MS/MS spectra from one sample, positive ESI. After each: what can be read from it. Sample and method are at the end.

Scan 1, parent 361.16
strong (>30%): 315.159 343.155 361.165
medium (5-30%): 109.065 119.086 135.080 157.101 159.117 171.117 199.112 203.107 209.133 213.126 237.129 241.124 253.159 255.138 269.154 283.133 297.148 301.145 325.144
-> Low-mass fragments fit 159.117 C12H15+, 119.086 C9H11+, 109.065 C7H9O+. It comes off at 6.0 min.

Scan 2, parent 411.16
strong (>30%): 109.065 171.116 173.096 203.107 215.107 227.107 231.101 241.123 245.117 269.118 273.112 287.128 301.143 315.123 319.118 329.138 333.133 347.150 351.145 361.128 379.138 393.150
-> Probably not a sample metabolite as such: calcium adduct ion, CaC15H33NO7S+. It comes off at 6.0 min.

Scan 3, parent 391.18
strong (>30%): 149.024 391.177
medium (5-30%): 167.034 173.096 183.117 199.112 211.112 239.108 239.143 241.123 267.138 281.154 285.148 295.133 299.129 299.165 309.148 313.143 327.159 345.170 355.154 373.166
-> No confident match or formula. It comes off at 6.0 min.

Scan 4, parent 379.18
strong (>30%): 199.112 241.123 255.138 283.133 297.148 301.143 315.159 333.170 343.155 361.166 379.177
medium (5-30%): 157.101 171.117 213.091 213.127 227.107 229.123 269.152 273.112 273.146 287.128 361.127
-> Probably not a sample metabolite as such: calcium adduct ion, CaC16H34NO4Cl+. It comes off at 6.1 min.

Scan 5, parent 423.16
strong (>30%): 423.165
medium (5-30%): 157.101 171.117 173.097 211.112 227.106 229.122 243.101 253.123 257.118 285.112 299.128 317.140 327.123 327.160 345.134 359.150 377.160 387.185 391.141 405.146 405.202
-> Probably not a sample metabolite as such: calcium adduct ion, CaC16H33NO7S+. It comes off at 6.1 min.

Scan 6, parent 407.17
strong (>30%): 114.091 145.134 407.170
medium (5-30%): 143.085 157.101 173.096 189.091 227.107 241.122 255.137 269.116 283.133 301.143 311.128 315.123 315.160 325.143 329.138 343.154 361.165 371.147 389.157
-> Likely metal adduct ion. It comes off at 6.1 min.

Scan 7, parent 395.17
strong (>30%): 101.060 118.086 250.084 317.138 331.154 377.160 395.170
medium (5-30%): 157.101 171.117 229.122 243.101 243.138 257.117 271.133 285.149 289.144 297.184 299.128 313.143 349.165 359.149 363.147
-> Low-mass fragments fit 118.086 C5H12NO2+, 101.060 C5H9O2+. It comes off at 6.1 min.

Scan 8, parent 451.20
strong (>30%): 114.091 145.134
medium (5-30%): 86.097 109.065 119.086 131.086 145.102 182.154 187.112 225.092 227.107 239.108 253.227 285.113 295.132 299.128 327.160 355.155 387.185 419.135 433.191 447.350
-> Low-mass fragments fit 145.134 C7H17N2O+, 131.086 C10H11+, 119.086 C9H11+, 114.091 C6H12NO+, 109.065 C7H9O+, 86.097 C5H12N+. Possible markers: 86.097 (leucine or isoleucine immonium). It comes off at 6.2 min.

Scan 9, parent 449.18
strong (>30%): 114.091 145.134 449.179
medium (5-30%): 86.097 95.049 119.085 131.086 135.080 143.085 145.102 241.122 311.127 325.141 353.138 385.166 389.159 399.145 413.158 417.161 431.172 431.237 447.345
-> Low-mass fragments fit 145.134 C7H17N2O+, 143.085 C11H11+, 131.086 C10H11+, 119.085 C9H11+, 114.091 C6H12NO+, 95.049 C6H7O+, 86.097 C5H12N+. Possible markers: 86.097 (leucine or isoleucine immonium). It comes off at 6.2 min.

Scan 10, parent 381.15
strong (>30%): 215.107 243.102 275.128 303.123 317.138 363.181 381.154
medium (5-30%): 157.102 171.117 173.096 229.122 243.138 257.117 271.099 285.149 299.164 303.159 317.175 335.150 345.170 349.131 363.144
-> Probably not a sample metabolite as such: calcium adduct ion, CaC14H31NO6S+. It comes off at 6.2 min.

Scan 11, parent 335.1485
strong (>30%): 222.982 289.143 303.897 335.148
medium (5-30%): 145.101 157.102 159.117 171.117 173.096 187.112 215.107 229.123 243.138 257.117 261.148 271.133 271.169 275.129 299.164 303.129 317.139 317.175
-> Low-mass fragments fit 159.117 C12H15+. It comes off at 6.2 min.

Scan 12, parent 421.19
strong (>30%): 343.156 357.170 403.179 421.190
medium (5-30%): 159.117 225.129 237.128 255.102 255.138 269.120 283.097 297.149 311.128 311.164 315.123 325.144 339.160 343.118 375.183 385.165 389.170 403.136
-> Likely metal adduct ion. It comes off at 6.2 min.

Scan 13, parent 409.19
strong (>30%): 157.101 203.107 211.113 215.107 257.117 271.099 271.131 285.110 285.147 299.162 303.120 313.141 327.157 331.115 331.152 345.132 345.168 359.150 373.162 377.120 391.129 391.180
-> Probably not a sample metabolite as such: calcium adduct ion, CaC17H36NO5Cl+. It comes off at 6.2 min.

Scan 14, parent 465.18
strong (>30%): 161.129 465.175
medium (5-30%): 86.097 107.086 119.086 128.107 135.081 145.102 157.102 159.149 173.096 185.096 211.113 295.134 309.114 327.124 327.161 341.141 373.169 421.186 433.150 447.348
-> Low-mass fragments fit 161.129 C7H17N2O2+, 135.081 C9H11O+, 128.107 C7H14NO+, 119.086 C9H11+, 107.086 C8H11+, 86.097 C5H12N+. Possible markers: 86.097 (leucine or isoleucine immonium). It comes off at 6.2 min.

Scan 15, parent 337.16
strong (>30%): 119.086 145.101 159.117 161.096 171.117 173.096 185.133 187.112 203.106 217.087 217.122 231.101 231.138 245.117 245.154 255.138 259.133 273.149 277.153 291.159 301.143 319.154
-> Probably not a sample metabolite as such: calcium adduct ion, CaC13H31NO4S+. It comes off at 6.3 min.

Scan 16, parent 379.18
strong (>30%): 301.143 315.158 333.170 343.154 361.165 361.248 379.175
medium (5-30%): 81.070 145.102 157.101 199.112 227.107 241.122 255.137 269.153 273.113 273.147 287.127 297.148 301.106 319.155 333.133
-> Probably not a sample metabolite as such: calcium adduct ion, CaC16H34NO4Cl+. It comes off at 6.3 min.

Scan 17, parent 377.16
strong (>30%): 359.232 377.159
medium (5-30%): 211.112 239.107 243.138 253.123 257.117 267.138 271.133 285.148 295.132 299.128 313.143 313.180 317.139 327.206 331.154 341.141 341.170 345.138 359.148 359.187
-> Unknown. It comes off at 6.3 min.

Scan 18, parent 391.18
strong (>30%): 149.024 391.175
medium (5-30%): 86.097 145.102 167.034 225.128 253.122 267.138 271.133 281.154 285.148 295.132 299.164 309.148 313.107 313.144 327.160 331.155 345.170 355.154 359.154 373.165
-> Low-mass fragments fit 86.097 C5H12N+. It comes off at 6.4 min.

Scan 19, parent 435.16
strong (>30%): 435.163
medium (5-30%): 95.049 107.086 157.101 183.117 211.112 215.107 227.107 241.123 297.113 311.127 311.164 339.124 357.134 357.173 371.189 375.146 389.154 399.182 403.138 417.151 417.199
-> Probably not a sample metabolite as such: calcium adduct ion, CaC17H33NO7S+. It comes off at 6.4 min.

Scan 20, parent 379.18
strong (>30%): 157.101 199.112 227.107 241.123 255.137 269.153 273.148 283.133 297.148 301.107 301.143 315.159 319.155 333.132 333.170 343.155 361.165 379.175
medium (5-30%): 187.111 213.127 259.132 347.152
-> Probably not a sample metabolite as such: calcium adduct ion, CaC16H34NO4Cl+. It comes off at 6.4 min.

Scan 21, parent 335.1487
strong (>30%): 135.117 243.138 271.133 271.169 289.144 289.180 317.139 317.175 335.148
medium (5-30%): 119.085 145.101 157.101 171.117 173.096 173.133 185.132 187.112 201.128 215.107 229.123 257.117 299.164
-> Low-mass fragments fit 173.133 C13H17+, 135.117 C10H15+, 119.085 C9H11+. It comes off at 6.4 min.

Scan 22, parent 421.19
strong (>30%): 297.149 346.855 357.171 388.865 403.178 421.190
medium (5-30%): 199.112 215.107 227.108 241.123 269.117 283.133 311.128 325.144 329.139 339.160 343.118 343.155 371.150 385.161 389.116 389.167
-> Unassigned. It comes off at 6.5 min.

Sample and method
Source given for the study: environmental samples
MS platform: Q Exactive
Extract: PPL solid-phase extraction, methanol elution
Material: seawater dissolved organic matter
Method: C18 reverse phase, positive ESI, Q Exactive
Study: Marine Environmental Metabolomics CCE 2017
Tags: Metabolomics, Dissolved Organic Matter, DOM, Environmental Metabolomics
MassIVE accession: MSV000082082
